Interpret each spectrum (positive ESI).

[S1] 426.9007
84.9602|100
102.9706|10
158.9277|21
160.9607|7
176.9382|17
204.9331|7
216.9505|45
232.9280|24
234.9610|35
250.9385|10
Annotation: Likely inorganic or metal-containing ion. Confidence 0.80. RT = 2.8 min

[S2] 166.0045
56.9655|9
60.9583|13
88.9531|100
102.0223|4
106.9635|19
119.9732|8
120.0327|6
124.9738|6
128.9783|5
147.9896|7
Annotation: Likely inorganic or metal-containing ion. Confidence 0.80. RT = 2.8 min

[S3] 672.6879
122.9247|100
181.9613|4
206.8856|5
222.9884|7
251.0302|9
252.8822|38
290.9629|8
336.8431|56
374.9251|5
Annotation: Likely inorganic or metal-containing ion. Confidence 0.80. RT = 3.1 min

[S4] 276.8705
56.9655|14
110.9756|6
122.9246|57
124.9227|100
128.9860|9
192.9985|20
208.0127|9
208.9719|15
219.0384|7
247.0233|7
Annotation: Likely inorganic or metal-containing ion. Confidence 0.80. RT = 3.1 min

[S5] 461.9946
56.0502|48 [C3H6N+]
72.0813|28 [C4H10N+]
74.0606|100 [C3H8NO+]
102.0552|36 [C4H8NO2+]
118.0863|12 [C5H12NO2+]
120.0657|84 [C4H10NO3+]
218.0278|6 [C11H8NO2S+]
219.9861|60
220.0239|7
382.0389|78 [C11H21KNO7S2+ (SO3 lost)]
Annotation: [M+K]+ of C11H21NO10S3; a weak lead is Glucoiberin, C[S+]([O-])CCCC(=NOS(=O)(=O)O)SC1OC(CO)C(O)C(O)C1O or something close to it. Confidence 0.58. RT = 3.4 min.
Ranked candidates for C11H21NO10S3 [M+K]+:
- Glucoiberin, C[S+]([O-])CCCC(=NOS(=O)(=O)O)SC1OC(CO)C(O)C(O)C1O, p=0.25
- other, p=0.75

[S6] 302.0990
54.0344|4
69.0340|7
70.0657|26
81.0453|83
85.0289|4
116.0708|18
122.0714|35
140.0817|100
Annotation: Low-mass fragments fit 140.0817 C6H10N3O+, 122.0714 C6H8N3+, 116.0708 C5H10NO2+, 81.0453 C4H5N2+, 70.0657 C4H8N+, 69.0340 C4H5O+. Possible markers: 70.0657 (proline immonium). Candidate ion formulas, none certain: C12H12N7O3+ 0.19. RT = 3.4 min

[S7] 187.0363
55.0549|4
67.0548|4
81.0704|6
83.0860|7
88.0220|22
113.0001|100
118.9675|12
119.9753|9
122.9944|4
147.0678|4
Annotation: Candidate ion formulas, none certain: C4H12O6P+ 0.23. RT = 3.7 min

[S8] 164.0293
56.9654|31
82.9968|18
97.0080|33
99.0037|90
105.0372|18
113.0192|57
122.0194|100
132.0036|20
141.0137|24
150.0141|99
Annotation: Losses from the precursor: CH4O to 132.0036, C2H2O to 122.0194. RT = 3.7 min

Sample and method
Organism: Arabidopsis thaliana
Mass spectrometer: Q Exactive
Study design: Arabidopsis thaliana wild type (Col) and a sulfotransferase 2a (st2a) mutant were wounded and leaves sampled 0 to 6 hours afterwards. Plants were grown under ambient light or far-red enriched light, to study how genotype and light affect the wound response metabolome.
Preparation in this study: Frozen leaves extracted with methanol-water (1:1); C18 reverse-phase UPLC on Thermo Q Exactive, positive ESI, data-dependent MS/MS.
Time: 1 h after wounding
Method: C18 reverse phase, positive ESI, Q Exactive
Setting: far-red enriched light
Extract: methanol-water (1:1)
Material: leaves
Treatment: wounding
Genotype: sulfotransferase 2a mutant
Study: Athaliana WT mutant 0-6h positive mode
MassIVE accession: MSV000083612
